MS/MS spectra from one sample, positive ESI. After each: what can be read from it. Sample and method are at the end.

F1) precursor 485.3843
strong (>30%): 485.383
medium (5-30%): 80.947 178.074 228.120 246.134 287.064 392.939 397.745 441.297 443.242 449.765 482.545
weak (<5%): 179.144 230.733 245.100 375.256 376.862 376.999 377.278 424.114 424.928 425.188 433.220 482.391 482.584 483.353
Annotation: Best ion formula, uncertain: C26H54NaO6+. Another ion of the same compound would help confirm this. Elutes at 8.1 min.

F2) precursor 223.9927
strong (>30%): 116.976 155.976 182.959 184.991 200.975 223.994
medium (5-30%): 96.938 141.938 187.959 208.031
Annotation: Reads as inorganic or metal-containing ion. This scan alone may not settle the call. Elutes at 8.2 min.

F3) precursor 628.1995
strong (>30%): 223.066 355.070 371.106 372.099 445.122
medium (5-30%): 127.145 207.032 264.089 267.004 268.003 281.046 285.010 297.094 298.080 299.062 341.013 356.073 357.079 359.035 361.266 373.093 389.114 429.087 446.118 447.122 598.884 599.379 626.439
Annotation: Reads as siloxane background ion. Elutes at 8.3 min.

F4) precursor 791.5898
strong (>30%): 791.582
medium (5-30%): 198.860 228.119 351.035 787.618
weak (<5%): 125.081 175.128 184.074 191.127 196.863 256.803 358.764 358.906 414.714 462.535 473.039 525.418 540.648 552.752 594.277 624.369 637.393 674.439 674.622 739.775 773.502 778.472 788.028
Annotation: Best ion formula, uncertain: C42H84N2O9P+. Elutes at 8.3 min.

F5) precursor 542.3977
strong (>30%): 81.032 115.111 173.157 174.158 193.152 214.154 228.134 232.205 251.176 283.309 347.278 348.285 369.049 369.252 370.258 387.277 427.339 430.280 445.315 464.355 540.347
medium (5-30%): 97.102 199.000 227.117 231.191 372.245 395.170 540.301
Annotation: Mass differences fit C6H6 to 464.355. Small ions: 174.158 C8H20N3O+, 97.102 C7H13+. No formula scored well. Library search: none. Elutes at 8.5 min.

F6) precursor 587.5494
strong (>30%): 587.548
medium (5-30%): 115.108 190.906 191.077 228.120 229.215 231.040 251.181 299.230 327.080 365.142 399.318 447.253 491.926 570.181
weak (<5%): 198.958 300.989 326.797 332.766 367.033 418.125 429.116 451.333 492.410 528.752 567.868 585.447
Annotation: Ion formula C36H72N2NaO2+; adduct and structure open. Another ion of the same compound would help confirm this. Elutes at 8.6 min.

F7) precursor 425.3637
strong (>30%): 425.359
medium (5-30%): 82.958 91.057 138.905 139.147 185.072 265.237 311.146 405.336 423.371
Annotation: Best ion formula, uncertain: C24H50NaO4+. Another ion of the same compound would help confirm this. Elutes at 8.6 min.

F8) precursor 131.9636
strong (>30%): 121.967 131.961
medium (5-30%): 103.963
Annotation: Reads as inorganic or metal-containing ion. This scan alone may not settle the call. Elutes at 8.8 min.

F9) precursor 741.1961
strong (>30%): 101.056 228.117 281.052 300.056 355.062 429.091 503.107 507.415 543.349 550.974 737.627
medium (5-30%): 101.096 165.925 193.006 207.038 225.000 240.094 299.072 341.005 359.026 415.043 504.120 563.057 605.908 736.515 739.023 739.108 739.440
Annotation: Reads as siloxane background ion. This scan alone may not settle the call. Elutes at 9.2 min.

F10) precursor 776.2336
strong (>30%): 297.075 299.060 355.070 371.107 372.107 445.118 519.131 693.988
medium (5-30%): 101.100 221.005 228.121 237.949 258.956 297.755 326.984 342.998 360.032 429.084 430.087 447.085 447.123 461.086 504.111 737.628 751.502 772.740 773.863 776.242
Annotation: Reads as siloxane background ion. This scan alone may not settle the call. Elutes at 9.2 min.

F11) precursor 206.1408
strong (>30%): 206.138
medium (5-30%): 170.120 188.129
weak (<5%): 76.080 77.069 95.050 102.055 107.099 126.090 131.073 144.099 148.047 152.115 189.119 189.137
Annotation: Likely Dexpanthenol, CC(C)(CO)C(O)C(=O)NCCCO (C9H19NO4, [M+H]+). This scan alone may not settle the call. Elutes at 9.3 min.
Ranked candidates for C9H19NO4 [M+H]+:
- Dexpanthenol, CC(C)(CO)C(O)C(=O)NCCCO: 84%
- none of these: 16%
Peak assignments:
- 95.050: C6H7O+ (loss of C3H13NO3)
- 102.055: C4H8NO2+ (loss of C5H12O2)
- 126.090: C7H12NO+ (loss of C2H8O3)
- 188.129: C9H18NO3+ (loss of H2O)
- 206.138: precursor

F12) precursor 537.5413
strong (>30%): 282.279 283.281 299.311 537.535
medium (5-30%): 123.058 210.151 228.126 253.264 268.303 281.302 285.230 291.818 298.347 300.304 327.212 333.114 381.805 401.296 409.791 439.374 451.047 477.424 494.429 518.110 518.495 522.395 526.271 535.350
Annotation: Best ion formula, uncertain: C34H69N2O2+. This scan alone may not settle the call. Elutes at 9.4 min.

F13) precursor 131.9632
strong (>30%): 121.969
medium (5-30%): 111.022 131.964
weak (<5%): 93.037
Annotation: Reads as inorganic or metal-containing ion. This scan alone may not settle the call. Elutes at 9.4 min.

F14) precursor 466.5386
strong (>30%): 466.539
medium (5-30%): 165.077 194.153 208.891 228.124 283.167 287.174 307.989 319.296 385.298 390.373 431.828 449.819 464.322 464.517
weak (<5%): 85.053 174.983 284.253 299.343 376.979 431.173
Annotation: Best ion formula, uncertain: C32H68N+. This scan alone may not settle the call. Elutes at 9.6 min.

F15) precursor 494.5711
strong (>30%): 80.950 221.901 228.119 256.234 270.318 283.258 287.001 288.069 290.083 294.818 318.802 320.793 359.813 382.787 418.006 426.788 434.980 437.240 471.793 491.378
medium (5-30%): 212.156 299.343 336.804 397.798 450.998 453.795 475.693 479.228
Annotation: Best ion formula, uncertain: C34H72N+. This scan alone may not settle the call. Some main peaks are unassigned, so the spectrum may be mixed. Elutes at 9.8 min.

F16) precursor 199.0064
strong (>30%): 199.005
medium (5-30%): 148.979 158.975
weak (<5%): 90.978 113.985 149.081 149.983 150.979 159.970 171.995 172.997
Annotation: Reads as inorganic or metal-containing ion. Elutes at 10.0 min.

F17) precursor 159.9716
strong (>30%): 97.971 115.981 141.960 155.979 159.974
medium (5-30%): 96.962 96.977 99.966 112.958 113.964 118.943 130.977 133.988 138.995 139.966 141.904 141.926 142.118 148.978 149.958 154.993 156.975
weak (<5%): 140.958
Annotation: Reads as inorganic or metal-containing ion. This scan alone may not settle the call. Elutes at 10.0 min.

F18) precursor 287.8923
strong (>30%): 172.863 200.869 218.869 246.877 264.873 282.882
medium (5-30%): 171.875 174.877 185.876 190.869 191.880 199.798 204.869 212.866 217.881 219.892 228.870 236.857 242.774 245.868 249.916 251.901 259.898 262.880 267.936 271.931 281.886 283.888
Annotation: Reads as inorganic or metal-containing ion. This scan alone may not settle the call. Elutes at 10.0 min.

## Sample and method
Species: Homo sapiens
MS platform: maXis
Study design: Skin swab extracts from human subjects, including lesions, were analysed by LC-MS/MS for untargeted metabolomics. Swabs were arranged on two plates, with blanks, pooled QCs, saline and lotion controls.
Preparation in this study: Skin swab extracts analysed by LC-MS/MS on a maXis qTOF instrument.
Material: skin swab extract
Data set: skin swabs
